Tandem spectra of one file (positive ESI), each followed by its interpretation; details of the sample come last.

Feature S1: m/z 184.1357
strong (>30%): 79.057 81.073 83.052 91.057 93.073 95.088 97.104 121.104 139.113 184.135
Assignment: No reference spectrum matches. Formula: undetermined. Neutral losses: CH3NO to 139.113, C3H9NO2 to 93.073. It comes off at 2.6 min.

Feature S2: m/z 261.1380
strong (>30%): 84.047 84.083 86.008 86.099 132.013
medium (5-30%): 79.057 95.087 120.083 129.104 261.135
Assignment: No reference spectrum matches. Formula: undetermined. It comes off at 2.4 min.

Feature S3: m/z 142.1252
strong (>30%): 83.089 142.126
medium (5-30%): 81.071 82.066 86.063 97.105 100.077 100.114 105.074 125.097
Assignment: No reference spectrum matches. Formula: undetermined. Neutral losses: C3H6 to 100.077, CH3NO to 97.105, C4H8 to 86.063. It comes off at 2.5 min.

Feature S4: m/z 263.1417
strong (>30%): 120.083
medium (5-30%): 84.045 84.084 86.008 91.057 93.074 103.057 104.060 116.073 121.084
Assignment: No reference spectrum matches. Formula: undetermined. It comes off at 2.4 min.

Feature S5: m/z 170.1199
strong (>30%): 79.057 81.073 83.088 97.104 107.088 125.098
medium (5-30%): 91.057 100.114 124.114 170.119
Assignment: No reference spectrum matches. Formula: undetermined. Neutral losses: CH3NO to 125.098, CH2O2 to 124.114, C3H9NO2 to 79.057. It comes off at 2.5 min.

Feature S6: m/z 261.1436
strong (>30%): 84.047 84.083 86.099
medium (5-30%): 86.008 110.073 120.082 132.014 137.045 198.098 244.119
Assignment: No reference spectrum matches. Formula: undetermined. Neutral losses: NH3 to 244.119. It comes off at 2.3 min.

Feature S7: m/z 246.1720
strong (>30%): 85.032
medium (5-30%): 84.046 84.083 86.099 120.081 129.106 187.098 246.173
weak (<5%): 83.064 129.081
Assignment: Ion formula probably C12H24NO4+. This scan alone may not settle the call. Much of the strong signal is not assigned to this ion. It comes off at 2.4 min.

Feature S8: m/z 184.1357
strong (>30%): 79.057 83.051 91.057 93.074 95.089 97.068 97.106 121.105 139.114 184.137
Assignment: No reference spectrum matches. Formula: undetermined. Neutral losses: CH3NO to 139.114, C3H9NO2 to 93.074. It comes off at 2.6 min.

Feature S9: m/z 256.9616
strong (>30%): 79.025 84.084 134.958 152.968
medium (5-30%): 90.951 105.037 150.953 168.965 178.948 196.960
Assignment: Reads as inorganic or metal-containing ion. This scan alone may not settle the call. It comes off at 2.3 min.

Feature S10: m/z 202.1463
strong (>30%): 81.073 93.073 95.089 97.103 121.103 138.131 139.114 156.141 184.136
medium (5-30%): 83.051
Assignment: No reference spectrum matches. Formula: undetermined. Neutral losses: H2O to 184.136, CH2O2 to 156.141, CH2O2 + H2O to 138.131. It comes off at 2.6 min.

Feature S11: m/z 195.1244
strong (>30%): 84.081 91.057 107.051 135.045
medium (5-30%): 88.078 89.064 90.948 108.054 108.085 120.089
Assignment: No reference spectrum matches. Formula: undetermined. It comes off at 2.3 min.

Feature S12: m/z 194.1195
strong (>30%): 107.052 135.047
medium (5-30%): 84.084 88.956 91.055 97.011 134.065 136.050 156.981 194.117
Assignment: Ion formula probably C11H16NO2+. Much of the strong signal is not assigned to this ion. It comes off at 2.3 min.

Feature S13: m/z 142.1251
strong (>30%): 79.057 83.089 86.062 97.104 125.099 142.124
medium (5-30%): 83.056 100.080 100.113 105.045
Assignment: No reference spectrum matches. Formula: undetermined. Neutral losses: NH3 to 125.099, CH3NO to 97.104, C4H8 to 86.062. It comes off at 2.5 min.

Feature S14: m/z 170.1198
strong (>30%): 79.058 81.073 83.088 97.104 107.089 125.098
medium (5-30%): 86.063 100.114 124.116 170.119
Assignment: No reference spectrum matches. Formula: undetermined. Neutral losses: CH3NO to 125.098, CH2O2 to 124.116, C3H9NO2 to 79.058. It comes off at 2.5 min.

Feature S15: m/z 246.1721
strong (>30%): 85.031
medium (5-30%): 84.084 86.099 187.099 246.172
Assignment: Ion formula probably C12H24NO4+. This scan alone may not settle the call. Much of the strong signal is not assigned to this ion. It comes off at 2.4 min.

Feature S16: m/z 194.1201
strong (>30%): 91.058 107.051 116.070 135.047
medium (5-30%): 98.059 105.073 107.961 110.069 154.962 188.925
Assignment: Ion formula probably C11H16NO2+. This scan alone may not settle the call. Much of the strong signal is not assigned to this ion. It comes off at 2.3 min.

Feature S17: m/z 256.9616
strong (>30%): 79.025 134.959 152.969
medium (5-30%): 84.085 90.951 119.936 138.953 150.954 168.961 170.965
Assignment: Reads as inorganic or metal-containing ion. It comes off at 2.3 min.

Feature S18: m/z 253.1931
strong (>30%): 81.072 [C6H9+] 84.083 123.119 [C9H15+] 180.103 [C10H14NO2+ (loss of C4H11N)] 253.192 [precursor]
medium (5-30%): 83.086 [C6H11+] 86.098 [C5H12N+] 110.065 128.108 [C7H14NO+] 129.104 [C6H13N2O+]
Assignment: Likely formula C14H24N2O2 ([M+H]+, ion C14H25N2O2+). It comes off at 2.4 min.
Possible structures for C14H24N2O2 [M+H]+ (probability): CC1CC(=O)N(C2CC(C)(C)NC(C)(C)C2)C1=O (24%) | 1-(2,2,6,6-tetramethylpiperidin-4-yl)piperidine-2,6-dione, CC1(C)CC(N2C(=O)CCCC2=O)CC(C)(C)N1 (20%) | something else (56%)

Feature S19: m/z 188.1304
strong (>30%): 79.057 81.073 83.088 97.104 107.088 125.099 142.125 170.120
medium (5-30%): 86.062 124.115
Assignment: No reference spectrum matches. Formula: undetermined. Neutral losses: H2O to 170.120, CH2O2 to 142.125, CH2O2 + H2O to 124.115. It comes off at 2.5 min.

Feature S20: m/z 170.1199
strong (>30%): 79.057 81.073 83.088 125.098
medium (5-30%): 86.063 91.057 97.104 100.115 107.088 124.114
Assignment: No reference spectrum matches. Formula: undetermined. Neutral losses: CH3NO to 125.098, CH2O2 to 124.114, C3H9NO2 to 79.057. It comes off at 2.5 min.

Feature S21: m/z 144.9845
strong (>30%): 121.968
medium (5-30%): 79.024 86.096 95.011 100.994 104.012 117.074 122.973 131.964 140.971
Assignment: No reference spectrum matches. Formula: undetermined. Neutral losses: CO2 to 100.994. It comes off at 2.4 min.

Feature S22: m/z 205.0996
strong (>30%): 118.068 146.062 [C9H8NO+ (loss of C2H5NO)] 188.074
medium (5-30%): 115.056 [C9H7+ (loss of C2H6N2O2)] 117.066 [C4H9N2O2+ (loss of C7H4)] 130.066 [C9H8N+ (loss of C2H5NO2)] 132.083 142.067 [C10H8N+ (loss of CH5NO2)] 143.073 144.083
Assignment: The ion is C11H13N2O2+. Likely class: Indoles and derivatives. It comes off at 2.3 min.

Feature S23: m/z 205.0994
strong (>30%): 118.067 [C8H8N+ (piece *c1c[nH]c2ccccc12)] 143.075 146.062 [C9H8NO+ (loss of C2H5NO)] 188.073 [C11H10NO2+ (loss of NH3)]
medium (5-30%): 115.057 132.083 [C9H10N+ (piece *Cc1c[nH]c2ccccc12)] 142.068 144.083 159.095 170.062 [C11H8NO+ (loss of H2O + NH3)]
Assignment: [M+H]+ of C11H12N2O2, probably Tryptophan, NC(Cc1c[nH]c2ccccc12)C(=O)O. Likely class: Indoles and derivatives. This scan alone may not settle the call. It comes off at 2.4 min.
Possible structures for C11H12N2O2 [M+H]+ (probability): Tryptophan, NC(Cc1c[nH]c2ccccc12)C(=O)O (79%) | something else (21%)

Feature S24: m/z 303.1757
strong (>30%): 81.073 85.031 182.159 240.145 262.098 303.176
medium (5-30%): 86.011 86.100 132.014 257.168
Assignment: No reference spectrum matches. Formula: undetermined. Neutral losses: CH2O2 to 257.168. It comes off at 2.6 min.

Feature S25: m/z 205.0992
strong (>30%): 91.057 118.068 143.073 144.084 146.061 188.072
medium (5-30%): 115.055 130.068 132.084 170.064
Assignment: The ion is C11H13N2O2+. This scan alone may not settle the call. Much of the strong signal is not assigned to this ion. It comes off at 2.4 min.

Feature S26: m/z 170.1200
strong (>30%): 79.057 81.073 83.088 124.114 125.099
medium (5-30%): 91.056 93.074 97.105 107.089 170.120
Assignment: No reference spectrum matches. Formula: undetermined. Neutral losses: CH3NO to 125.099, CH2O2 to 124.114, C3H9NO2 to 79.057. It comes off at 2.5 min.

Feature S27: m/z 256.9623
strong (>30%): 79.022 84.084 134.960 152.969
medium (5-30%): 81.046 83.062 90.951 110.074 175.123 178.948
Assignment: Reads as inorganic or metal-containing ion. This scan alone may not settle the call. It comes off at 2.3 min.

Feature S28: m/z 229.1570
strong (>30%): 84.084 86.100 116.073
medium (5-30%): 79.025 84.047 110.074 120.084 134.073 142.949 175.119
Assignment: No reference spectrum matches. Formula: undetermined. It comes off at 2.3 min.

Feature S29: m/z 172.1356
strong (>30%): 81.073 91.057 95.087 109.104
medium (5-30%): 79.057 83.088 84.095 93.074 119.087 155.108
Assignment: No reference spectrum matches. Formula: undetermined. Neutral losses: NH3 to 155.108, C3H9NO2 to 81.073. It comes off at 2.6 min.

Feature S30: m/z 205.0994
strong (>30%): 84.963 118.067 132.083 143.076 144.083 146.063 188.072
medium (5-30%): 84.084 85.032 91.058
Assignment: The ion is C11H13N2O2+. This scan alone may not settle the call. Much of the strong signal is not assigned to this ion. It comes off at 2.3 min.

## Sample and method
Mass spectrometer: maXis
Run details: method: aqueous extract; run type: pooled QC
Study: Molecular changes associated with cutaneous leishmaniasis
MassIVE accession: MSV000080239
